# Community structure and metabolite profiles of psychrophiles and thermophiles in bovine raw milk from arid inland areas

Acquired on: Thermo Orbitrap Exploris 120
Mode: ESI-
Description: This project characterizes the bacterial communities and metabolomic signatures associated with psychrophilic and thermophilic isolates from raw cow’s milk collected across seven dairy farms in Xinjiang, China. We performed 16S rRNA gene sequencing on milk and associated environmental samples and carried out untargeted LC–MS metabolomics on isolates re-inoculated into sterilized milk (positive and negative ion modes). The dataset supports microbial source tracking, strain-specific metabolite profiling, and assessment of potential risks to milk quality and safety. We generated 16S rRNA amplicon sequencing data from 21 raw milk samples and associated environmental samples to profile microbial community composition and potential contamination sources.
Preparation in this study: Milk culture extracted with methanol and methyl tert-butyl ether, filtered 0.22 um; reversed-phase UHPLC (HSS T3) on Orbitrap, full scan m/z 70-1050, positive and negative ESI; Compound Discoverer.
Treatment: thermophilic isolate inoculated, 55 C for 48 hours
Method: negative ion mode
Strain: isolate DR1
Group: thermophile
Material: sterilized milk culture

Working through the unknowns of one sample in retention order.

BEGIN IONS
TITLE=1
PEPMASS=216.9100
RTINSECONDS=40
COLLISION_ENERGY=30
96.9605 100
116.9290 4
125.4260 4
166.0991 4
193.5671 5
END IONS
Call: Reads as inorganic or metal-containing ion. A better scan would help confirm this. Estimated probability 0.78.

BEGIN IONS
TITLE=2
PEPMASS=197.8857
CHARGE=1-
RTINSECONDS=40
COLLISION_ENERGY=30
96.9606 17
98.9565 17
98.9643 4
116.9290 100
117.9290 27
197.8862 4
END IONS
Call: Reads as inorganic or metal-containing ion. Estimated probability 0.80.

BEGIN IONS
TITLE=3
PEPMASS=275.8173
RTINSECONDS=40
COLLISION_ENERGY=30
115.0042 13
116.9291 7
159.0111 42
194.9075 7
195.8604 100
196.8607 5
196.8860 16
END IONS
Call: Reads as inorganic or metal-containing ion. Estimated probability 0.65.

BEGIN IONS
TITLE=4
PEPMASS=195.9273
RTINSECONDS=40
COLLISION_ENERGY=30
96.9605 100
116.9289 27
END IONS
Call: Reads as inorganic or metal-containing ion. Estimated probability 0.65.

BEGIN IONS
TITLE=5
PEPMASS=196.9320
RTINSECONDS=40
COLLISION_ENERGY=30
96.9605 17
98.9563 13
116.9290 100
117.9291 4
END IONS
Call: Reads as inorganic or metal-containing ion. Estimated probability 0.80. The spectrum may be mixed.

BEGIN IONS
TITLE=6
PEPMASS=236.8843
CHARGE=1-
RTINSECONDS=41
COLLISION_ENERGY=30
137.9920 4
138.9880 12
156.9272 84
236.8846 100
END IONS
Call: Reads as inorganic or metal-containing ion. Estimated probability 0.65.

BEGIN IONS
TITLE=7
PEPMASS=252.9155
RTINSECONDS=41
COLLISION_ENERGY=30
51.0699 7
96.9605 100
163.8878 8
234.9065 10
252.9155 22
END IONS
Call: Reads as inorganic or metal-containing ion. A better scan would help confirm this. Estimated probability 0.78.

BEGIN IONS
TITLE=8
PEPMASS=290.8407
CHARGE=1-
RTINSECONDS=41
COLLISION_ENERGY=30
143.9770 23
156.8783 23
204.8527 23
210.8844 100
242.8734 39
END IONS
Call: Reads as inorganic or metal-containing ion. Estimated probability 0.65.
